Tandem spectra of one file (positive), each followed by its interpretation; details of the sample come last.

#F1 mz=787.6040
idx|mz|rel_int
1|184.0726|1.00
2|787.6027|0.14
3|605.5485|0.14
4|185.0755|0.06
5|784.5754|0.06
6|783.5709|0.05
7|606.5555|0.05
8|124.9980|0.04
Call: Composition C44H85NO8P+; not identified further. Class: Glycerophospholipids. What was isolated is the M+1 isotope of that ion. (p = 0.96). Retention 12.4 min.

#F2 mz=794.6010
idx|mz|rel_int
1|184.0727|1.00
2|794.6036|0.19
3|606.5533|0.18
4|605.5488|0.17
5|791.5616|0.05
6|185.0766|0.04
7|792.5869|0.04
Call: No formula scored well. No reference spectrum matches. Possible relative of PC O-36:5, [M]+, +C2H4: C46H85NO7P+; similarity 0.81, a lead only. Retention 12.5 min.

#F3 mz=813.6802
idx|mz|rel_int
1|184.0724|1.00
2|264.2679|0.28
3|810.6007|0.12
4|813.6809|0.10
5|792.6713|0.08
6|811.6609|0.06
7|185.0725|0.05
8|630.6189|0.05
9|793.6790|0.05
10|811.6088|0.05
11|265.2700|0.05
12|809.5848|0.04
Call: Ion C47H94N2O6P+, likely [M+H]+ of C47H93N2O6P; structure open. Class: Sphingolipids. (p = 0.95). Retention 12.6 min.

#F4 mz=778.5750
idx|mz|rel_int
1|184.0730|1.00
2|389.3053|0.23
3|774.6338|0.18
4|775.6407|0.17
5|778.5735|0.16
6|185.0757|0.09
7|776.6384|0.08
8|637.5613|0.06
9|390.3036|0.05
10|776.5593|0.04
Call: Tentative composition C45H81NO7P+. (p = 0.76). Retention 12.8 min.

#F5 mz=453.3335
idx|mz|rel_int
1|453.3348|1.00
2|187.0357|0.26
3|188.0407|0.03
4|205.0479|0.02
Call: Tentative composition C28H46NaO3+. (p = 0.58). Retention 12.8 min.
Ranked candidates for C28H46O3 [M+Na]+: Cc1c(O)cc2c(c1C=O)OC(C)(CCCC(C)CCCC(C)CCCC(C)C)CC2: 0.11 | Cc1cc(O)c(C=O)c2c1OC(C)(CCCC(C)CCCC(C)CCCC(C)C)CC2: 0.10 | CC(=O)c1c(O)ccc2c1OC(C)(CCCC(C)CCCC(C)CCCC(C)C)CC2: 0.06 | CC(=O)c1cc2c(cc1O)OC(C)(CCCC(C)CCCC(C)CCCC(C)C)CC2: 0.04 | not listed: 0.69

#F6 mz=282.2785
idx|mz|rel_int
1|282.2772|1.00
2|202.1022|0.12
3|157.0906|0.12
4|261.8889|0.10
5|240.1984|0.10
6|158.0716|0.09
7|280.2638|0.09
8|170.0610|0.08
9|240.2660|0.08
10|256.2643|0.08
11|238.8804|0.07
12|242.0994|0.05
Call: Tentative composition C18H36NO+. Retention 13.4 min.

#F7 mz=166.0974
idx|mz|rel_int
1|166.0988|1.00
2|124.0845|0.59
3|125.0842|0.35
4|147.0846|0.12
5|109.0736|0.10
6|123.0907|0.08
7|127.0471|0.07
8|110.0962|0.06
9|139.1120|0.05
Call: Neutral losses: HNCO to 123.0907. Fragments with one fitting formula: 110.0962 C7H12N+. No formula scored well. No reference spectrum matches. Retention 13.4 min.

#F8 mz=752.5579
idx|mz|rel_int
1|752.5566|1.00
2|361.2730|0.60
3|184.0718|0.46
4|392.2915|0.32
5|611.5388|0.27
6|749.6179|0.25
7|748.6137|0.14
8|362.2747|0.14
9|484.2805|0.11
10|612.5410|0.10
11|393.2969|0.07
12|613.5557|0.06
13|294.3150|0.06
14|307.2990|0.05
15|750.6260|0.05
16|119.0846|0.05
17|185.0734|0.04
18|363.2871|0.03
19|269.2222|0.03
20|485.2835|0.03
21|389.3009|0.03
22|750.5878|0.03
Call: Neutral losses: C2H8NO4P to 611.5388. Tentative composition C43H79NO7P+. This scan alone may not settle the call. (p = 0.78). Retention 13.5 min.

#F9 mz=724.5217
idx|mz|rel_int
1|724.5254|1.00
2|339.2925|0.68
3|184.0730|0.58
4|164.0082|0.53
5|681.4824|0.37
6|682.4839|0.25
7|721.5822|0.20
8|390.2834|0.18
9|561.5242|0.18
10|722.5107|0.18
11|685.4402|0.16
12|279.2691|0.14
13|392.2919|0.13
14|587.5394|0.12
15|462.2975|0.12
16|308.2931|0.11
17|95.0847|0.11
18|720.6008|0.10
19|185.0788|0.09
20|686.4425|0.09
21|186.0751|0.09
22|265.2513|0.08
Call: Tentative composition C39H76NNaO7P+. Another ion of the same compound would help confirm this. (p = 0.83). Retention 13.9 min.

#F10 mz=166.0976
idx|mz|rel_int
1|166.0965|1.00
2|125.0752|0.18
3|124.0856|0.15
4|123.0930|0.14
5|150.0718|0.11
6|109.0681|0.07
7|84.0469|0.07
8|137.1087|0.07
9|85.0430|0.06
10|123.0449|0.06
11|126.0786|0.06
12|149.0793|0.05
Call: Tentative composition C8H12N3O+. This scan alone may not settle the call. Retention 14.0 min.

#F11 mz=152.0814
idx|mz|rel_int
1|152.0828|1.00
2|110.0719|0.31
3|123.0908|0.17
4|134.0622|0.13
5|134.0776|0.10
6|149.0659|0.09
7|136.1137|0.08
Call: Neutral losses: C2H2O to 110.0719. Tentative composition C7H10N3O+. Retention 14.1 min.

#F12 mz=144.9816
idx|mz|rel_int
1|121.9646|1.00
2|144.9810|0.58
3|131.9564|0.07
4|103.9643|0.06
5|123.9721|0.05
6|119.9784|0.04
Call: Reads as inorganic or metal-containing ion. (p = 0.80). Retention 14.2 min.

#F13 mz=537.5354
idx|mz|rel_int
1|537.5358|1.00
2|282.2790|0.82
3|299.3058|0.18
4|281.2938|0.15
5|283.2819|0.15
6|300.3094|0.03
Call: Tentatively N-[2-(hexadecanoylamino)ethyl]hexadecanamide, CCCCCCCCCCCCCCCC(=O)NCCNC(=O)CCCCCCCCCCCCCCC or a related isomer (C34H68N2O2, [M+H]+). Class: Fatty Acyls. (p = 0.51). Retention 14.2 min.
Ranked candidates for C34H68N2O2 [M+H]+: N-[2-(hexadecanoylamino)ethyl]hexadecanamide, CCCCCCCCCCCCCCCC(=O)NCCNC(=O)CCCCCCCCCCCCCCC: 0.40 | not listed: 0.60

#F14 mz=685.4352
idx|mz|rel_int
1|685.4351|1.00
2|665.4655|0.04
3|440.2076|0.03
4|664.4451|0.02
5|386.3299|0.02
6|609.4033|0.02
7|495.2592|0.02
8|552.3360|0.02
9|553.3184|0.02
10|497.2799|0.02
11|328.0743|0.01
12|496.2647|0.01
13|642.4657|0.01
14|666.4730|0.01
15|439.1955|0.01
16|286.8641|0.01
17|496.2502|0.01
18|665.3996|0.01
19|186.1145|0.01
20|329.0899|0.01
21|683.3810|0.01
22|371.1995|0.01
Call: Tentative composition C42H63NaO4P+. Another ion of the same compound would help confirm this. Retention 14.4 min.

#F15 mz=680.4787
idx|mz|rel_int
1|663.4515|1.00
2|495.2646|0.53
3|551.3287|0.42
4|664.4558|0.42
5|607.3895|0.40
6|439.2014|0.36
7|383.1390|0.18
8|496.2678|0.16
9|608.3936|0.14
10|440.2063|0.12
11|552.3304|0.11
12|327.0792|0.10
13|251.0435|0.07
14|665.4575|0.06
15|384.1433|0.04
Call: Neutral losses: NH3 to 663.4515. [M+NH4]+ of C42H63O4P; probably Tris(2,4-di-tert-butylphenyl)phosphate, CC(C)(C)c1ccc(OP(=O)(Oc2ccc(C(C)(C)C)cc2C(C)(C)C)Oc2ccc(C(C)(C)C)cc2C(C)(C)C)c(C(C)(C)C)c1 or a near isomer. Class: Organic phosphoric acids and derivatives. (p = 0.85). Retention 14.5 min.
Ranked candidates for C42H63O4P [M+NH4]+: Tris(2,4-di-tert-butylphenyl)phosphate, CC(C)(C)c1ccc(OP(=O)(Oc2ccc(C(C)(C)C)cc2C(C)(C)C)Oc2ccc(C(C)(C)C)cc2C(C)(C)C)c(C(C)(C)C)c1: 0.39 | not listed: 0.61

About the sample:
Sample origin: Homo sapiens
Mass spectrometer: maXis
Sample: clinical group: cystic fibrosis; method: Bruker maXis Impact II, C18 reversed-phase LC-MS/MS; extract: ethyl acetate and methanol; material: sputum
Study: Longitudinal CF Sputum Samples
